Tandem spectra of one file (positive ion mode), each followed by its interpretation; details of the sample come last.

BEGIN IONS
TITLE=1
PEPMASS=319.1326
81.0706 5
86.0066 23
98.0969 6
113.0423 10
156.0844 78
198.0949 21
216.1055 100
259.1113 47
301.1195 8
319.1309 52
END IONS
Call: Precursor loses C2H4O2 to 259.1113. Ranked ion formulas (unconfirmed): C13H23N2O5S+ (84% of fragment height). Top candidate: [M+H]+ of C13H22N2O5S. If C13H23N2O5S+: fragment formulas: 259.1113 C11H19N2O3S+, 216.1055 C10H18NO2S+, 198.0949 C10H16NOS+, 156.0844 C8H14NS+, 113.0423 C6H9S+, 98.0969 C6H12N+, 86.0066 C3H4NS+, 81.0706 C6H9+. Energy setting: 27.5.

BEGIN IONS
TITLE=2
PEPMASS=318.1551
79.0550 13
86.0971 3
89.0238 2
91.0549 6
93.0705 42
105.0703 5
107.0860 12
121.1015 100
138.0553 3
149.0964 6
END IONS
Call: Ranked ion formulas (unconfirmed): C14H24NO7+ (92% of fragment height). Top candidate: [M+NH4]+ of C14H20O7. If C14H24NO7+: assigned ions: 149.0964 C10H13O+, 121.1015 C9H13+, 107.0860 C8H11+, 105.0703 C8H9+, 93.0705 C7H9+, 91.0549 C7H7+, 79.0550 C6H7+. Energy setting: 27.5.

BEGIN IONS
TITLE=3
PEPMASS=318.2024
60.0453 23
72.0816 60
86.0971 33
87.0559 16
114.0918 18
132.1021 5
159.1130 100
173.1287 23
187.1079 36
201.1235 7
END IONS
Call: [M+H]+ of C14H27N3O5; a weak lead is Ser-Val-Leu, CC(C)CC(NC(=O)C(NC(=O)C(N)CO)C(C)C)C(=O)O or something close to it. Estimated probability 0.52. Energy setting: 27.5.
Annotated peaks: m/z 60.0453 C2H6NO+; m/z 72.0816 C4H10N+; m/z 86.0971 C5H12N+; m/z 87.0559 C3H7N2O+; m/z 114.0918 C6H12NO+; m/z 132.1021 C6H14NO2+ (loss of C8H14N2O3); m/z 159.1130 C7H15N2O2+ (loss of C7H13NO3); m/z 173.1287 C8H17N2O2+ (loss of C6H11NO3); m/z 187.1079 C8H15N2O3+ (loss of C6H13NO2); m/z 201.1235 C9H17N2O3+ (loss of C5H11NO2)
Possible structures for C14H27N3O5 [M+H]+ (probability): Ser-Val-Ile, CCC(C)C(NC(=O)C(NC(=O)C(N)CO)C(C)C)C(=O)O, p=0.20; Ser-Val-Leu, CC(C)CC(NC(=O)C(NC(=O)C(N)CO)C(C)C)C(=O)O, p=0.15; Ser-Leu-Val, CC(C)CC(NC(=O)C(N)CO)C(=O)NC(C(=O)O)C(C)C, p=0.07; other, p=0.58

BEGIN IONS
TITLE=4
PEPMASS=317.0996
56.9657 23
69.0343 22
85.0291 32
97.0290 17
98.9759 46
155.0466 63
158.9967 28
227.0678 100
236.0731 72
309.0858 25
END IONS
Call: Precursor loses C6H10O5 to 155.0466. Low-mass fragments fit 97.0290 C5H5O2+, 85.0291 C4H5O2+. Energy setting: 27.5.

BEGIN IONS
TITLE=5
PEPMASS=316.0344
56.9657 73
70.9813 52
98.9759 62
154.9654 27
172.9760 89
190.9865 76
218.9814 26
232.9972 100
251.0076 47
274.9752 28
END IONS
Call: Probably not a sample metabolite as such: calcium adduct ion, CaC10H14NO8+. Estimated probability 0.64. Energy setting: 27.5.

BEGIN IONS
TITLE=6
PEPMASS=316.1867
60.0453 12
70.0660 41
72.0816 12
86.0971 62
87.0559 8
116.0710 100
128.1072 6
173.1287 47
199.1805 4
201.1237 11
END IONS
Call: [M+H]+ of C14H25N3O5; a weak lead is Ser-Leu-Pro, CC(C)CC(NC(=O)C(N)CO)C(=O)N1CCCC1C(=O)O or something close to it. Estimated probability 0.52. Energy setting: 27.5.
Annotated peaks: m/z 60.0453 C2H6NO+; m/z 70.0660 C4H8N+; m/z 72.0816 C4H10N+; m/z 86.0971 C5H12N+; m/z 87.0559 C3H7N2O+; m/z 116.0710 C5H10NO2+; m/z 128.1072 C7H14NO+ (loss of C7H12N2O4); m/z 173.1287 C8H17N2O2+ (loss of C6H9NO3); m/z 199.1805 C11H23N2O+ (loss of C3H3NO4); m/z 201.1237 C9H17N2O3+ (loss of C5H9NO2)
Possible structures for C14H25N3O5 [M+H]+ (probability): Ser-Ile-Pro, CCC(C)C(NC(=O)C(N)CO)C(=O)N1CCCC1C(=O)O, p=0.17; Ser-Leu-Pro, CC(C)CC(NC(=O)C(N)CO)C(=O)N1CCCC1C(=O)O, p=0.05; Ile-Ser-Pro, CCC(C)C(N)C(=O)NC(CO)C(=O)N1CCCC1C(=O)O, p=0.05; other, p=0.73

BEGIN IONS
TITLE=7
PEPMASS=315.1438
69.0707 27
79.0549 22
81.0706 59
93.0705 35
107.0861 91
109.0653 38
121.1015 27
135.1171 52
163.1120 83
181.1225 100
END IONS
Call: Ion formula probably C15H23O7+. Estimated probability 0.84. Energy setting: 27.5.
Annotated peaks: m/z 69.0707 C5H9+; m/z 79.0549 C6H7+; m/z 81.0706 C6H9+; m/z 93.0705 C7H9+; m/z 107.0861 C8H11+; m/z 109.0653 C7H9O+; m/z 121.1015 C9H13+ (loss of C6H10O7); m/z 135.1171 C10H15+ (loss of C5H8O7); m/z 163.1120 C11H15O+ (loss of C4H8O6); m/z 181.1225 C11H17O2+ (loss of C4H6O5)

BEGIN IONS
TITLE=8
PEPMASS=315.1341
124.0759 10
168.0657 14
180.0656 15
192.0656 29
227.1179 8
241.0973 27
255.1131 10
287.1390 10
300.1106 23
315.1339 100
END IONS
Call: Likely metal adduct ion. Estimated probability 0.64. Energy setting: 27.5.

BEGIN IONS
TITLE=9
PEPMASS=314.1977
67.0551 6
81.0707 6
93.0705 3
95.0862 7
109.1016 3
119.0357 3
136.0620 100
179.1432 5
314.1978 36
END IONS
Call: Ion formula probably C17H24N5O+. Estimated probability 0.68. Energy setting: 27.5.
Annotated peaks: m/z 67.0551 C5H7+; m/z 81.0707 C6H9+; m/z 95.0862 C7H11+; m/z 136.0620 C5H6N5+ (loss of C12H18O); m/z 179.1432 C12H19O+ (loss of C5H5N5); m/z 314.1978 precursor

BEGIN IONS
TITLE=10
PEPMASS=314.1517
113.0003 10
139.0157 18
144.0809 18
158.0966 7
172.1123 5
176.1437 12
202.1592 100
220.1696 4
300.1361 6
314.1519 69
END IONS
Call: Ranked ion formulas (unconfirmed): C15H25NO4P+ (97% of fragment height); C16H25ClNO3+ (100% of fragment height). Top candidate: [M+H]+ of C15H24NO4P. If C15H25NO4P+: main product ions: 300.1361 C14H23NO4P+, 202.1592 C14H20N+, 176.1437 C12H18N+, 172.1123 C12H14N+, 158.0966 C11H12N+, 144.0809 C10H10N+, 139.0157 C3H8O4P+, 113.0003 CH6O4P+. Energy setting: 27.5.

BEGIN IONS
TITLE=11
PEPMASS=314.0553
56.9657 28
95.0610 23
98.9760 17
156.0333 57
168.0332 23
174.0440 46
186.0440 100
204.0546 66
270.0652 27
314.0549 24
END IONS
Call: Precursor loses CO2 to 270.0652. Low-mass fragments fit 95.0610 C5H7N2+. Energy setting: 27.5.

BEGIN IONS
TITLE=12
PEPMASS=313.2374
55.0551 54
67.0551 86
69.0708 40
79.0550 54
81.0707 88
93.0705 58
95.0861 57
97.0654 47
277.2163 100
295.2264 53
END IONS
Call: Ion C18H33O4+, likely [M+H]+ of C18H32O4; structure open. Estimated probability 0.77. Energy setting: 27.5.
Annotated peaks: m/z 55.0551 C4H7+; m/z 67.0551 C5H7+; m/z 69.0708 C5H9+; m/z 79.0550 C6H7+; m/z 81.0707 C6H9+; m/z 93.0705 C7H9+; m/z 95.0861 C7H11+; m/z 97.0654 C6H9O+; m/z 277.2163 C18H29O2+ (loss of 2 H2O)

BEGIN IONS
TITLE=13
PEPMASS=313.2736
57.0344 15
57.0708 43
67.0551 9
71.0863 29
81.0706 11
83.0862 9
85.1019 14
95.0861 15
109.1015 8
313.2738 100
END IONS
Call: A weak lead: MG 16:0, C19H38O4, [M+H-H2O]+. Estimated probability 0.66. Energy setting: 27.5.
Annotated peaks: m/z 57.0344 C3H5O+; m/z 57.0708 C4H9+; m/z 67.0551 C5H7+; m/z 71.0863 C5H11+; m/z 81.0706 C6H9+; m/z 83.0862 C6H11+; m/z 85.1019 C6H13+; m/z 95.0861 C7H11+; m/z 109.1015 C8H13+; m/z 313.2738 precursor

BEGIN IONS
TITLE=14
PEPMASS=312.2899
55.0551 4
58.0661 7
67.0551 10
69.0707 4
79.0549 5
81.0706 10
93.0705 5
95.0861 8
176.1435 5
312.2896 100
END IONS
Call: Ion formula probably C19H38NO2+. The call may need more than this one scan. Estimated probability 0.65. Energy setting: 27.5.
Annotated peaks: m/z 55.0551 C4H7+; m/z 67.0551 C5H7+; m/z 69.0707 C5H9+; m/z 79.0549 C6H7+; m/z 81.0706 C6H9+; m/z 93.0705 C7H9+; m/z 95.0861 C7H11+; m/z 312.2896 precursor

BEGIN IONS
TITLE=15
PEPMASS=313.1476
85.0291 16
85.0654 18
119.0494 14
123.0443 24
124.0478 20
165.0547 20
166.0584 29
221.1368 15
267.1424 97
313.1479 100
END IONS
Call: Precursor loses CH2O2 to 267.1424. Low-mass fragments fit 123.0443 C7H7O2+, 85.0654 C5H9O+, 85.0291 C4H5O2+. Energy setting: 27.5.

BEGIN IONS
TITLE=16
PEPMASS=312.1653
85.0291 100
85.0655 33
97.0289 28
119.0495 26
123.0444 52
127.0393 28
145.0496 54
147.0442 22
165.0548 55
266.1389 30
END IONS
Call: Ion formula probably C12H26NO8+. Estimated probability 0.81. Energy setting: 27.5.
Annotated peaks: m/z 85.0291 C4H5O2+; m/z 85.0655 C5H9O+; m/z 97.0289 C5H5O2+; m/z 119.0495 C8H7O+ (loss of C4H19NO7); m/z 123.0444 C7H7O2+ (loss of C5H19NO6); m/z 127.0393 C6H7O3+ (loss of C6H19NO5); m/z 145.0496 C6H9O4+ (loss of C6H17NO4); m/z 147.0442 C9H7O2+ (loss of C3H19NO6); m/z 165.0548 C9H9O3+ (loss of C3H17NO5)

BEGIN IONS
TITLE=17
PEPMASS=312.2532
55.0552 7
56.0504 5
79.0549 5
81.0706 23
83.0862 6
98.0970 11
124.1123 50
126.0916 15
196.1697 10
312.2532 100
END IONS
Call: Ion C18H34NO3+, likely [M+H]+ of C18H33NO3; structure open. Estimated probability 0.72. Energy setting: 27.5.
Annotated peaks: m/z 55.0552 C4H7+; m/z 56.0504 C3H6N+; m/z 79.0549 C6H7+; m/z 81.0706 C6H9+; m/z 83.0862 C6H11+; m/z 98.0970 C6H12N+; m/z 124.1123 C8H14N+ (loss of C10H20O3); m/z 126.0916 C7H12NO+ (loss of C11H22O2); m/z 196.1697 C12H22NO+ (loss of C6H12O2); m/z 312.2532 precursor

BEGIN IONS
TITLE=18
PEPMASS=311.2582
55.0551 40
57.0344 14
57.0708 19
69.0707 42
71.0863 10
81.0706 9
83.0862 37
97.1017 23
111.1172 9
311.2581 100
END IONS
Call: A weak lead: MG 16:1, C19H36O4, [M+H-H2O]+. Estimated probability 0.52. Energy setting: 27.5.
Annotated peaks: m/z 55.0551 C4H7+; m/z 57.0344 C3H5O+; m/z 57.0708 C4H9+; m/z 69.0707 C5H9+; m/z 71.0863 C5H11+; m/z 81.0706 C6H9+; m/z 83.0862 C6H11+; m/z 97.1017 C7H13+; m/z 111.1172 C8H15+; m/z 311.2581 precursor

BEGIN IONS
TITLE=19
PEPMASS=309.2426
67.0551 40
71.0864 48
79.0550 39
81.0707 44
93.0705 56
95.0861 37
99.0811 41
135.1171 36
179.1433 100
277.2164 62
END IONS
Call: A weak lead: FA 18:3;O methyl ester, C19H32O3, [M+H]+. Estimated probability 0.65. Energy setting: 27.5.
Annotated peaks: m/z 67.0551 C5H7+; m/z 71.0864 C5H11+; m/z 79.0550 C6H7+; m/z 81.0707 C6H9+; m/z 93.0705 C7H9+; m/z 95.0861 C7H11+; m/z 99.0811 C6H11O+; m/z 135.1171 C10H15+ (loss of C9H18O3); m/z 179.1433 C12H19O+ (loss of C7H14O2); m/z 277.2164 C18H29O2+ (loss of CH4O)

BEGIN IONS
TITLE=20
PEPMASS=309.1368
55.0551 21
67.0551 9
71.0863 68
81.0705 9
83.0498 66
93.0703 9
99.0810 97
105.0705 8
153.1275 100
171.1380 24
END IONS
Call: Low-mass fragments fit 171.1380 C10H19O2+, 153.1275 C10H17O+, 105.0705 C8H9+, 99.0810 C6H11O+, 93.0703 C7H9+, 83.0498 C5H7O+, 81.0705 C6H9+. Energy setting: 27.5.

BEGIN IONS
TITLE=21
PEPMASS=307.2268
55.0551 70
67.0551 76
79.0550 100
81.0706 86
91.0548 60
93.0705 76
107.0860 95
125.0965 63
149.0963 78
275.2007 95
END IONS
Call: A weak lead: FA 18:4;O methyl ester, C19H30O3, [M+H]+. Estimated probability 0.51. Energy setting: 27.5.
Annotated peaks: m/z 55.0551 C4H7+; m/z 67.0551 C5H7+; m/z 79.0550 C6H7+; m/z 81.0706 C6H9+; m/z 91.0548 C7H7+; m/z 93.0705 C7H9+; m/z 107.0860 C8H11+; m/z 125.0965 C8H13O+ (loss of C11H18O2); m/z 149.0963 C10H13O+ (loss of C9H18O2); m/z 275.2007 C18H27O2+ (loss of CH4O)

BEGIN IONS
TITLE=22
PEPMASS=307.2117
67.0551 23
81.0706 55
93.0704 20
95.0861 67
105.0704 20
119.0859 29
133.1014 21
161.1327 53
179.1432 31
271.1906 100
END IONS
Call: A weak lead: MG 12:0;O2, C15H30O6, [M+H]+. Estimated probability 0.77. Energy setting: 27.5.
Annotated peaks: m/z 67.0551 C5H7+; m/z 81.0706 C6H9+; m/z 93.0704 C7H9+; m/z 95.0861 C7H11+; m/z 105.0704 C8H9+; m/z 119.0859 C9H11+ (loss of C6H20O6); m/z 133.1014 C10H13+ (loss of C5H18O6); m/z 161.1327 C12H17+ (loss of C3H14O6); m/z 179.1432 C12H19O+ (loss of C3H12O5); m/z 271.1906 C15H27O4+ (loss of 2 H2O)

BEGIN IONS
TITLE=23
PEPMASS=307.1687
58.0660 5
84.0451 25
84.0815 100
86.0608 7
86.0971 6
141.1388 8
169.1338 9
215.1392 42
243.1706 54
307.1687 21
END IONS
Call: Ranked ion formulas (unconfirmed): C13H27N2O4S+ (92% of fragment height). Top candidate: [M+H]+ of C13H26N2O4S. If C13H27N2O4S+: fragment formulas: 243.1706 C12H23N2O3+, 215.1392 C10H19N2O3+, 169.1338 C9H17N2O+, 141.1388 C8H17N2+, 86.0971 C5H12N+, 86.0608 C4H8NO+, 84.0815 C5H10N+, 84.0451 C4H6NO+, 58.0660 C3H8N+. Energy setting: 27.5.

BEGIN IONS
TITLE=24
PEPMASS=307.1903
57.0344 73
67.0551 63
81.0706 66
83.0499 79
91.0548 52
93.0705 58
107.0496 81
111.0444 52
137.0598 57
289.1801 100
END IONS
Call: A weak lead: FA 18:5;O2, C18H26O4, [M+H]+. Estimated probability 0.50. Energy setting: 27.5.
Annotated peaks: m/z 57.0344 C3H5O+; m/z 67.0551 C5H7+; m/z 81.0706 C6H9+; m/z 83.0499 C5H7O+; m/z 91.0548 C7H7+; m/z 93.0705 C7H9+; m/z 107.0496 C7H7O+; m/z 111.0444 C6H7O2+ (loss of C12H20O2); m/z 137.0598 C8H9O2+ (loss of C10H18O2); m/z 289.1801 C18H25O3+ (loss of H2O)

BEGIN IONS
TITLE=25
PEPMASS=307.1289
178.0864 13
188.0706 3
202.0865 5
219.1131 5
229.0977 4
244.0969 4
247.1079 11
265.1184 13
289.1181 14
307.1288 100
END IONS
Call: Ion formula C15H19N2O5+; adduct and structure open. Estimated probability 0.98. Energy setting: 27.5.
Annotated peaks: m/z 178.0864 C10H12NO2+ (loss of C5H7NO3); m/z 188.0706 C11H10NO2+ (loss of C4H9NO3); m/z 202.0865 C12H12NO2+ (loss of C3H7NO3); m/z 219.1131 C12H15N2O2+ (loss of C3H4O3); m/z 229.0977 C13H13N2O2+ (loss of C2H6O3); m/z 244.0969 C14H14NO3+ (loss of CH5NO2); m/z 247.1079 C13H15N2O3+ (loss of C2H4O2); m/z 265.1184 C13H17N2O4+ (loss of C2H2O); m/z 307.1288 precursor

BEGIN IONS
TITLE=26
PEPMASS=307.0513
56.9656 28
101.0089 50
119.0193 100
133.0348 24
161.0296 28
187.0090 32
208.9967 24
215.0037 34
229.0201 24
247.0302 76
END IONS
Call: Precursor loses C2H4O2 to 247.0302. Energy setting: 27.5.

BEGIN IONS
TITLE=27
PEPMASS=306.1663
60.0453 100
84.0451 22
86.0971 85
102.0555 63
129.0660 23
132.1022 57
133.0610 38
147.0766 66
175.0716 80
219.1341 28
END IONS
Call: [M+H]+ of C12H23N3O6; a weak lead is Ser-Ser-Ile, CCC(C)C(NC(=O)C(CO)NC(=O)C(N)CO)C(=O)O or something close to it. Estimated probability 0.51. Energy setting: 27.5.
Annotated peaks: m/z 60.0453 C2H6NO+; m/z 84.0451 C4H6NO+; m/z 86.0971 C5H12N+; m/z 102.0555 C4H8NO2+; m/z 129.0660 C5H9N2O2+ (loss of C7H15NO4); m/z 132.1022 C6H14NO2+ (loss of C6H10N2O4); m/z 133.0610 C4H9N2O3+ (loss of C8H15NO3); m/z 147.0766 C5H11N2O3+ (loss of C7H13NO3); m/z 175.0716 C6H11N2O4+ (loss of C6H13NO2); m/z 219.1341 C9H19N2O4+ (loss of C3H5NO2)
Possible structures for C12H23N3O6 [M+H]+ (probability): Ser-Ser-Leu, CC(C)CC(NC(=O)C(CO)NC(=O)C(N)CO)C(=O)O, p=0.30; Ser-Ser-Ile, CCC(C)C(NC(=O)C(CO)NC(=O)C(N)CO)C(=O)O, p=0.17; other, p=0.53

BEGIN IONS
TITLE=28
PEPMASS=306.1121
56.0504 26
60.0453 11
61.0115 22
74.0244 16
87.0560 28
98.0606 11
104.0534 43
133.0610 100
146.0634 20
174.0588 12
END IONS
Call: [M+H]+ of C11H19N3O5S; a weak lead is N(alpha)-acetyl-methionyl-asparagine, CSCCC(NC(C)=O)C(=O)NC(CC(N)=O)C(=O)O or something close to it. Likely class: Carboxylic acids and derivatives. Estimated probability 0.66. Energy setting: 27.5.
Annotated peaks: m/z 56.0504 C3H6N+; m/z 60.0453 C2H6NO+; m/z 61.0115 C2H5S+; m/z 74.0244 C2H4NO2+; m/z 87.0560 C3H7N2O+; m/z 98.0606 C5H8NO+; m/z 104.0534 C4H10NS+; m/z 133.0610 C4H9N2O3+ (loss of C7H11NO2S); m/z 146.0634 C6H12NOS+ (loss of C5H8N2O4); m/z 174.0588 C7H12NO2S+ (loss of C4H8N2O3)
Possible structures for C11H19N3O5S [M+H]+ (probability): N(alpha)-acetyl-methionyl-asparagine, CSCCC(NC(C)=O)C(=O)NC(CC(N)=O)C(=O)O, p=0.66; other, p=0.34

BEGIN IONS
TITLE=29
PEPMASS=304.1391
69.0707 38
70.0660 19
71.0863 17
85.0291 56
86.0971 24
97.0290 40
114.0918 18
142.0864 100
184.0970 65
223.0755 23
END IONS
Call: Ion C13H22NO7+, likely [M+H]+ of C13H21NO7; structure open. Estimated probability 0.79. Energy setting: 27.5.
Annotated peaks: m/z 69.0707 C5H9+; m/z 70.0660 C4H8N+; m/z 71.0863 C5H11+; m/z 85.0291 C4H5O2+; m/z 86.0971 C5H12N+; m/z 97.0290 C5H5O2+; m/z 114.0918 C6H12NO+ (loss of C7H10O6); m/z 142.0864 C7H12NO2+ (loss of C6H10O5); m/z 184.0970 C9H14NO3+ (loss of C4H8O4)

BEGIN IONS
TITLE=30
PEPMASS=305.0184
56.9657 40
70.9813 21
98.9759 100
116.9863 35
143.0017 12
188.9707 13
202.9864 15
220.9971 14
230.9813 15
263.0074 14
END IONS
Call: Probably not a sample metabolite as such: calcium adduct ion, CaC9H13O9+. Estimated probability 0.79. Energy setting: 27.5.

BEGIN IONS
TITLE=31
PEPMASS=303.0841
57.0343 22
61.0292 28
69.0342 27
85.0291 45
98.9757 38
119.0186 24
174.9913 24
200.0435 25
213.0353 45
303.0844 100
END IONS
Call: Low-mass fragments fit 85.0291 C4H5O2+, 69.0342 C4H5O+. Energy setting: 27.5.

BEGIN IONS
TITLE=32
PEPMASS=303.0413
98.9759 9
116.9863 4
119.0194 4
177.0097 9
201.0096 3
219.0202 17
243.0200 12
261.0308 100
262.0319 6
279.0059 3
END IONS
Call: Precursor loses C2H2O to 261.0308, C2H4O2 to 243.0200. Ranked ion formulas (unconfirmed): C12H12N2NaO4S+ (61% of fragment height). Energy setting: 27.5.

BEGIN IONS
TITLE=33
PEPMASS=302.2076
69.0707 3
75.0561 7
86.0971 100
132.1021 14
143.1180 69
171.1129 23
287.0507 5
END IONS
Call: [M+H]+ of C14H27N3O4; a weak lead is Gly-Leu-Ile, CCC(C)C(NC(=O)C(CC(C)C)NC(=O)CN)C(=O)O or something close to it. Estimated probability 0.50. Energy setting: 27.5.
Annotated peaks: m/z 75.0561 C2H7N2O+; m/z 86.0971 C5H12N+; m/z 132.1021 C6H14NO2+ (loss of C8H14N2O2); m/z 143.1180 C7H15N2O+ (loss of C7H13NO3); m/z 171.1129 C8H15N2O2+ (loss of C6H13NO2)
Possible structures for C14H27N3O4 [M+H]+ (probability): Gly-Ile-Ile, CCC(C)C(NC(=O)C(NC(=O)CN)C(C)CC)C(=O)O, p=0.17; Gly-Leu-Ile, CCC(C)C(NC(=O)C(CC(C)C)NC(=O)CN)C(=O)O, p=0.05; Gly-Ile-Leu, CCC(C)C(NC(=O)CN)C(=O)NC(CC(C)C)C(=O)O, p=0.04; other, p=0.74

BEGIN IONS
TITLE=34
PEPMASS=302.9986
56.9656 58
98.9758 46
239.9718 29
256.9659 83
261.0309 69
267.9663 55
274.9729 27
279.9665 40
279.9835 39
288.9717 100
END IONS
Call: Likely inorganic or metal-containing ion. Estimated probability 0.65. Energy setting: 27.5.

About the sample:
Species named by the depositors: Solanum nigrum
Instrument: Q Exactive
Dataset: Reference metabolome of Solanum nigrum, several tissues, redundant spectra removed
